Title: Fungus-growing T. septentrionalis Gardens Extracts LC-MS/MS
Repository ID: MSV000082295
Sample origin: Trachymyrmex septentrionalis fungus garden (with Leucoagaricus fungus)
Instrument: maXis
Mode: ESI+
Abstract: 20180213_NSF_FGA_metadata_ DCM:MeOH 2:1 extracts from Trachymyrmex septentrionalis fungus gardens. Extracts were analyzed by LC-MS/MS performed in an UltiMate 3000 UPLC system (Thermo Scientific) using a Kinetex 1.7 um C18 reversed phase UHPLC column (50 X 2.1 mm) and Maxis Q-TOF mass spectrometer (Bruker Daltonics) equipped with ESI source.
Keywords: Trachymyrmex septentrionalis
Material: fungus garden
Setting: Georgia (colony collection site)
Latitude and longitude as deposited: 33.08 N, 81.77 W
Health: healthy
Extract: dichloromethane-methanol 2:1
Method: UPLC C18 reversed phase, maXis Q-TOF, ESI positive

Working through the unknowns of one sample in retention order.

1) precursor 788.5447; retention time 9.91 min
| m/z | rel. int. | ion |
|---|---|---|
| 109.1050 | 4 |  |
| 116.0704 | 13 | C5H10NO2+ |
| 124.1108 | 4 |  |
| 139.0810 | 5 |  |
| 159.0794 | 5 | C11H11O+ |
| 161.1286 | 5 |  |
| 173.1301 | 4 |  |
| 184.0723 | 41 | C5H15NO4P+ |
| 185.0775 | 6 |  |
| 187.0811 | 4 |  |
| 213.1143 | 5 |  |
| 239.2376 | 5 | C16H31O+ |
| 249.1887 | 5 |  |
| 313.2710 | 6 |  |
| 324.2191 | 4 | C18H30NO4+ |
| 334.1603 | 4 |  |
| 354.2906 | 5 |  |
| 423.2646 | 4 | C24H40O4P+ |
| 508.3911 | 5 | C30H55NO3P+ |
| 575.5016 | 100 | C37H67O4+ |
| 576.5051 | 27 |  |
| 577.5117 | 6 |  |
| 577.5626 | 4 |  |
| 678.4490 | 6 |  |
| 784.4882 | 8 |  |
| 784.5527 | 4 |  |
| 785.5148 | 6 |  |
| 786.5231 | 7 |  |
Annotation?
Likely formula C42H78NO10P ([M+H]+, ion C42H79NO10P+). Likely class: Glycerophospholipids. Confidence 0.97.
Possible structures for C42H78NO10P [M+H]+ (probability): CCCCCC=CCC=CCCCCCCCC(=O)OC(COC(=O)CCCCCCCCCCCCCCC)COP(=O)(O)OCCNC(C)C(=O)O: 19%; CCCCCCCCC=CCCCCCCCC(=O)OCC(COC(=O)C(N)COP(=O)(O)O)OC(=O)CCCCCCCC=CCCCCCCCC: 4%; none of these: 77%

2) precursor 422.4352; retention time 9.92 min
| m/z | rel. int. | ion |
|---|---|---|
| 340.3550 | 100 | C22H46NO+ |
| 340.4128 | 4 |  |
| 341.3573 | 30 |  |
| 342.3680 | 5 |  |
| 422.4347 | 34 | C28H56NO+ precursor |
Which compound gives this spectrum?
Best ion formula, uncertain: C28H56NO+. This scan alone may not settle the call. Confidence 0.62.

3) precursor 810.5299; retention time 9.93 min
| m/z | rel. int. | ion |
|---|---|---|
| 138.0517 | 14 | C5H9NNaO2+ |
| 236.0294 | 100 | C5H12NNaO6P+ |
| 263.2362 | 5 |  |
| 597.4891 | 11 |  |
| 599.5148 | 7 |  |
| 810.5215 | 6 | C42H78NNaO10P+ precursor |
What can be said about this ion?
Likely formula C42H78NO10P ([M+Na]+, ion C42H78NNaO10P+). This scan alone may not settle the call. Confidence 0.75.
Possible structures for C42H78NO10P [M+Na]+ (probability): CCCCCC=CCC=CCCCCCCCC(=O)OC(COC(=O)CCCCCCCCCCCCCCC)COP(=O)(O)OCCNC(C)C(=O)O: 30%; none of these: 70%

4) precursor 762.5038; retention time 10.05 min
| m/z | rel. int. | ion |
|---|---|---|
| 120.9653 | 42 |  |
| 123.1194 | 10 |  |
| 134.9701 | 9 | C4NaO4+ |
| 142.1271 | 9 |  |
| 164.0071 | 100 | C6H5NaO4+• |
| 184.0724 | 12 |  |
| 190.1686 | 9 |  |
| 222.9856 | 9 |  |
| 263.2270 | 17 |  |
| 269.2412 | 9 |  |
| 290.1306 | 17 |  |
| 317.1183 | 9 | C21H17O3+ |
| 439.2363 | 8 |  |
| 575.4999 | 8 |  |
| 576.5104 | 10 |  |
| 599.5052 | 44 |  |
| 600.5009 | 26 |  |
| 601.5104 | 14 |  |
| 621.4833 | 83 | C39H66NaO4+ |
| 622.4940 | 48 |  |
| 623.4904 | 11 |  |
| 639.5076 | 15 |  |
| 644.5349 | 9 |  |
| 719.4600 | 32 | C39H69NaO8P+ |
| 720.4698 | 16 | C39H70NaO8P+• |
| 758.5865 | 27 |  |
| 759.5912 | 26 |  |
| 762.5078 | 28 | C41H74NNaO8P+ precursor |
Best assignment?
Best ion formula, uncertain: C41H74NNaO8P+. Likely class: Glycerophospholipids. Confidence 0.74.

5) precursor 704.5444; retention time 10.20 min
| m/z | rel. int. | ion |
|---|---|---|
| 188.1020 | 11 |  |
| 190.1238 | 34 | C12H16NO+ |
| 191.1232 | 12 |  |
| 217.1217 | 16 | C14H17O2+ |
| 245.1181 | 28 | C15H17O3+ |
| 258.1485 | 11 | C16H20NO2+ |
| 276.1509 | 9 |  |
| 286.1402 | 66 | C14H22O6+• |
| 287.1484 | 16 | C14H23O6+ |
| 304.1515 | 69 |  |
| 322.1656 | 100 | C17H24NO5+ |
| 323.1716 | 16 |  |
| 332.1387 | 8 |  |
| 350.1587 | 40 | C18H24NO6+ |
| 350.1967 | 12 | C19H28NO5+ |
| 351.1614 | 9 |  |
| 416.2771 | 10 |  |
| 434.2944 | 37 |  |
| 435.3004 | 9 |  |
| 462.2818 | 39 | C26H40NO6+ |
| 463.2845 | 10 |  |
| 546.4167 | 14 | C33H56NO5+ |
| 591.3931 | 10 |  |
| 592.4374 | 11 | C35H60O7+• |
| 593.4155 | 8 |  |
| 639.4975 | 22 | C41H67O5+ |
| 640.5214 | 7 |  |
| 704.5372 | 40 |  |
Annotation?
Best ion formula, uncertain: C42H74NO7+. This scan alone may not settle the call. Confidence 0.77.

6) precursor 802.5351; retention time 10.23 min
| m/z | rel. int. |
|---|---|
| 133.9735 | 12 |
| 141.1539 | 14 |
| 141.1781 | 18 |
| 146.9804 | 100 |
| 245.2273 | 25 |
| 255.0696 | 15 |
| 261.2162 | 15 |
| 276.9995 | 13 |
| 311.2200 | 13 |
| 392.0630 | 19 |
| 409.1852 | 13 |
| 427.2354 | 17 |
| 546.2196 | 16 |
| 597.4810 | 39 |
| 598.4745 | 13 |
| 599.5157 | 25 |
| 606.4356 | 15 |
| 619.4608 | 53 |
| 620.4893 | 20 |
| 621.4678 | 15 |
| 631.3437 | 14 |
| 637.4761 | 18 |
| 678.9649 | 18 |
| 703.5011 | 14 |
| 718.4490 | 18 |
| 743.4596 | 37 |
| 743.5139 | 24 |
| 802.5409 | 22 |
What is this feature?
Best ion formula, uncertain: C44H78NNaO8P+.

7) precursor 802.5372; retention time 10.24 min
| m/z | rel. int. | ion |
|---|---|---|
| 97.1011 | 16 | C7H13+ |
| 121.1053 | 18 |  |
| 146.9822 | 94 | C2H5NaO4P+ |
| 184.0732 | 28 |  |
| 244.0957 | 15 |  |
| 323.1283 | 12 | C20H19O4+ |
| 323.2986 | 15 |  |
| 337.1630 | 17 |  |
| 338.1980 | 14 | C18H28NO5+ |
| 358.9917 | 17 |  |
| 383.1407 | 19 |  |
| 466.2336 | 18 |  |
| 502.3184 | 14 |  |
| 511.1256 | 12 |  |
| 524.3081 | 16 | C26H48NNaO6P+ |
| 591.3871 | 11 |  |
| 597.4999 | 13 |  |
| 619.4728 | 100 |  |
| 620.4830 | 46 |  |
| 633.4304 | 12 |  |
| 713.3375 | 20 |  |
| 736.5648 | 13 |  |
| 743.4639 | 63 | C41H69NaO8P+ |
| 744.4628 | 14 | C40H68NNaO8P+ |
| 745.4697 | 17 |  |
| 798.1111 | 12 |  |
| 799.5904 | 15 |  |
| 802.5389 | 57 | C44H78NNaO8P+ precursor |
Annotation?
Best ion formula, uncertain: C44H78NNaO8P+. This scan alone may not settle the call. Confidence 0.72.

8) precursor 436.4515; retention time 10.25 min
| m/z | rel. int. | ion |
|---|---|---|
| 102.0868 | 8 |  |
| 189.9878 | 9 |  |
| 220.9391 | 11 |  |
| 225.0526 | 7 |  |
| 247.0570 | 9 |  |
| 269.9651 | 5 |  |
| 291.0473 | 6 |  |
| 322.0111 | 5 |  |
| 326.8846 | 8 |  |
| 354.3737 | 100 | C23H48NO+ |
| 355.3743 | 32 |  |
| 363.9843 | 6 |  |
| 434.1935 | 8 |  |
| 436.4494 | 11 | C29H58NO+ precursor |
Identity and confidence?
Best ion formula, uncertain: C29H58NO+. Confidence 0.68.

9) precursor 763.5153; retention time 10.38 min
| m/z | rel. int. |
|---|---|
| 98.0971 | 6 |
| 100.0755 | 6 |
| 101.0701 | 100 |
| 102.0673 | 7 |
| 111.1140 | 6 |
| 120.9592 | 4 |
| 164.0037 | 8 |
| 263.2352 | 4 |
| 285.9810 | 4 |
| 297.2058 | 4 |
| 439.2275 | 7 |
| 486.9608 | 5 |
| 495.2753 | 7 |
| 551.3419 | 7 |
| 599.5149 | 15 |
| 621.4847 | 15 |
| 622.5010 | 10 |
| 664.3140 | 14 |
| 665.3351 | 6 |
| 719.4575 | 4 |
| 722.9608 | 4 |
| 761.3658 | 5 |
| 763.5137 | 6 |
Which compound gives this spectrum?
Small ions: 101.0701 C4H9N2O+, 98.0971 C6H12N+.

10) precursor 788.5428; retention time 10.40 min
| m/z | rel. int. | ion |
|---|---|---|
| 116.0695 | 7 |  |
| 121.1173 | 7 |  |
| 122.0966 | 7 |  |
| 123.1125 | 15 |  |
| 124.0860 | 79 |  |
| 125.0787 | 15 |  |
| 127.0821 | 8 |  |
| 136.0147 | 7 |  |
| 149.1118 | 10 |  |
| 184.0722 | 15 | C5H15NO4P+ |
| 245.2284 | 9 | C18H29+ |
| 263.2375 | 17 | C18H31O+ |
| 321.2857 | 7 |  |
| 325.2271 | 7 |  |
| 378.3014 | 11 | C23H40NO3+ |
| 381.3421 | 7 |  |
| 495.2117 | 8 |  |
| 495.2800 | 8 |  |
| 503.9733 | 8 |  |
| 551.3320 | 24 | C27H52O9P+ |
| 552.3214 | 7 |  |
| 575.5038 | 100 | C37H67O4+ |
| 576.5048 | 55 |  |
| 577.5056 | 7 |  |
| 607.3900 | 18 |  |
| 685.4349 | 7 |  |
| 785.5139 | 17 |  |
| 788.5368 | 8 | C42H79NO10P+ precursor |
Best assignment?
Likely formula C42H75O10P ([M+NH4]+, ion C42H79NO10P+). Likely class: Glycerophospholipids. Confidence 0.82.
Possible structures for C42H78NO10P [M+H]+ (probability): CCCCCC=CCC=CCCCCCCCC(=O)OC(COC(=O)CCCCCCCCCCCCCCC)COP(=O)(O)OCCNC(C)C(=O)O: 4%; none of these: 96%

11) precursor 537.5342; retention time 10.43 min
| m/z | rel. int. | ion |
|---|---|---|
| 281.2967 | 13 | C18H37N2+ |
| 282.2791 | 100 | C18H36NO+ |
| 283.2826 | 18 |  |
| 299.3068 | 12 | C18H39N2O+ |
Identity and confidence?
Likely formula C34H68N2O2 ([M+H]+, ion C34H69N2O2+). This scan alone may not settle the call. Confidence 0.93.
Possible structures for C34H68N2O2 [M+H]+ (probability): N-[2-(hexadecanoylamino)ethyl]hexadecanamide, CCCCCCCCCCCCCCCC(=O)NCCNC(=O)CCCCCCCCCCCCCCC: 45%; none of these: 55%

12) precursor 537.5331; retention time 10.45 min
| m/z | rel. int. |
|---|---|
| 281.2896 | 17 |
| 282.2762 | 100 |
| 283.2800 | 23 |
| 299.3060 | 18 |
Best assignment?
Composition C34H69N2O2+; not identified further. This scan alone may not settle the call. Much of the strong signal is not assigned to this ion.

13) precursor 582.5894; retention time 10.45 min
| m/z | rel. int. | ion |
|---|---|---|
| 135.9487 | 4 |  |
| 162.9104 | 5 |  |
| 184.8893 | 5 |  |
| 195.1183 | 5 |  |
| 253.2640 | 7 | C16H33N2+ |
| 272.9723 | 5 |  |
| 281.2934 | 33 | C18H37N2+ |
| 282.2787 | 100 | C18H36NO+ |
| 282.7246 | 4 |  |
| 283.2909 | 17 |  |
| 284.9748 | 4 |  |
| 299.3020 | 32 |  |
| 300.3046 | 13 |  |
| 309.3317 | 5 |  |
| 325.2183 | 4 |  |
| 331.1909 | 5 |  |
| 502.9842 | 4 |  |
| 537.5295 | 5 |  |
| 558.0241 | 6 |  |
| 580.5063 | 5 |  |
What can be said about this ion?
Likely formula C36H72N2O2 ([M+NH4]+, ion C36H76N3O2+). This scan alone may not settle the call. Confidence 0.76.
Possible structures for C36H72N2O2 [M+NH4]+ (probability): N-[2-(hexadecanoylamino)ethyl]octadecanamide, CCCCCCCCCCCCCCCCCC(=O)NCCNC(=O)CCCCCCCCCCCCCCC: 40%; none of these: 60%

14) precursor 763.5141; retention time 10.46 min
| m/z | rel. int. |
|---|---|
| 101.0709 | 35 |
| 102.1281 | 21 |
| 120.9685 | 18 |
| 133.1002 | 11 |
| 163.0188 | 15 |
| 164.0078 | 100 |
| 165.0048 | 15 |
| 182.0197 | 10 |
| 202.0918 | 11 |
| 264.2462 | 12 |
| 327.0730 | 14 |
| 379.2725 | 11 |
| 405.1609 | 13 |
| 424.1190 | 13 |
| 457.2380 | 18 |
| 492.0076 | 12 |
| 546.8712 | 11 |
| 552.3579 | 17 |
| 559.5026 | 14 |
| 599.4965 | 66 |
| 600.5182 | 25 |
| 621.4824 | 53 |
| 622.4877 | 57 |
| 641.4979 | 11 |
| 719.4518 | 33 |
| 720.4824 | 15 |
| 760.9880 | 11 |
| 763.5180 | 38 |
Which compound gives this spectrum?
Small ions: 102.1281 C6H16N+, 101.0709 C4H9N2O+.

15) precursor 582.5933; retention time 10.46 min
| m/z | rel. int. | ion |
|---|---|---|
| 173.0768 | 4 |  |
| 190.0331 | 5 |  |
| 231.0761 | 4 |  |
| 254.2488 | 5 | C16H32NO+ |
| 281.2906 | 13 |  |
| 282.2780 | 100 | C18H36NO+ |
| 283.2891 | 15 |  |
| 299.3025 | 27 |  |
| 300.3070 | 10 |  |
| 473.9871 | 5 |  |
| 537.5366 | 19 | C34H69N2O2+ |
| 538.5300 | 5 | C33H68N3O2+ |
| 541.4236 | 5 |  |
What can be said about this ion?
Best ion formula, uncertain: C36H76N3O2+. Confidence 0.50.
Possible structures for C36H72N2O2 [M+NH4]+ (probability): N-[2-(hexadecanoylamino)ethyl]octadecanamide, CCCCCCCCCCCCCCCCCC(=O)NCCNC(=O)CCCCCCCCCCCCCCC: 48%; none of these: 52%

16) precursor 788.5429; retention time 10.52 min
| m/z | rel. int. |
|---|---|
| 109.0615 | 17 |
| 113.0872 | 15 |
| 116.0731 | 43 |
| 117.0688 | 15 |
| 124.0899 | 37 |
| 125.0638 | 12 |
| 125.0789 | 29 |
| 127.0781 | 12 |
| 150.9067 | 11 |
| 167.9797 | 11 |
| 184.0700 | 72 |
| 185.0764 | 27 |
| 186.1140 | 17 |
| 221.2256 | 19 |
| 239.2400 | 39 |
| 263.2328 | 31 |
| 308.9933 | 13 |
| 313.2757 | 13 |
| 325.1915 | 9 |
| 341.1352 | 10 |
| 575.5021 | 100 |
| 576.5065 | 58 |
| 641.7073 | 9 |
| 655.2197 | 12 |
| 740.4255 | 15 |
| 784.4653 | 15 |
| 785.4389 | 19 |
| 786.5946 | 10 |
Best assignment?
Composition C42H79NO10P+; not identified further.

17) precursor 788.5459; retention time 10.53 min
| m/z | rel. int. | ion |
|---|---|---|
| 97.1013 | 6 | C7H13+ |
| 109.0988 | 6 |  |
| 116.0686 | 15 |  |
| 167.9823 | 8 |  |
| 175.1461 | 7 |  |
| 184.0707 | 37 |  |
| 199.0923 | 11 |  |
| 263.2434 | 7 |  |
| 283.0236 | 6 |  |
| 321.2865 | 6 |  |
| 379.3980 | 7 |  |
| 440.2277 | 7 |  |
| 461.1944 | 11 | C21H34O9P+ |
| 527.3213 | 9 |  |
| 575.5007 | 100 | C37H67O4+ |
| 575.5514 | 12 |  |
| 576.5137 | 22 |  |
| 615.4839 | 8 |  |
| 615.5391 | 6 | C40H71O4+ |
| 616.4966 | 8 | C38H66NO5+ |
| 617.4944 | 7 |  |
| 651.5204 | 7 | C39H71O7+ |
| 719.2910 | 6 |  |
| 722.6343 | 9 |  |
| 784.4661 | 6 |  |
| 785.4822 | 11 |  |
| 785.5923 | 11 |  |
| 786.0162 | 9 |  |
Annotation?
Tentatively the lipid PS 36:2 (C42H78NO10P, [M+H]+). Confidence 0.57.

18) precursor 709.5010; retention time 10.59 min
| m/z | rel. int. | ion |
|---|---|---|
| 217.1312 | 4 |  |
| 495.2258 | 4 |  |
| 495.2663 | 23 |  |
| 496.2670 | 9 |  |
| 551.3289 | 27 |  |
| 552.3375 | 7 |  |
| 607.4005 | 15 | C31H60O9P+ |
| 608.4078 | 5 |  |
| 609.4164 | 4 | C31H62O9P+ |
| 641.5154 | 100 |  |
| 641.6032 | 5 |  |
| 642.5190 | 50 |  |
| 643.5271 | 10 |  |
| 663.4661 | 10 |  |
Best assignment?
Best ion formula, uncertain: C37H74O10P+.

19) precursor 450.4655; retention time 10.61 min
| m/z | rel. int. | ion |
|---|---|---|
| 157.0144 | 5 |  |
| 198.1953 | 6 |  |
| 234.9745 | 7 |  |
| 244.9874 | 6 |  |
| 342.9370 | 7 |  |
| 358.3003 | 7 |  |
| 361.1978 | 5 |  |
| 368.2688 | 7 |  |
| 368.3875 | 100 | C24H50NO+ |
| 368.4466 | 5 |  |
| 369.3358 | 6 |  |
| 369.3898 | 18 |  |
| 370.4210 | 8 |  |
| 371.3937 | 6 |  |
| 403.1953 | 4 |  |
| 429.1599 | 4 |  |
| 450.4644 | 48 | C30H60NO+ precursor |
Best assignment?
Likely formula C30H59NO ([M+H]+, ion C30H60NO+). Likely class: Fatty Acyls. This scan alone may not settle the call. Confidence 0.75.
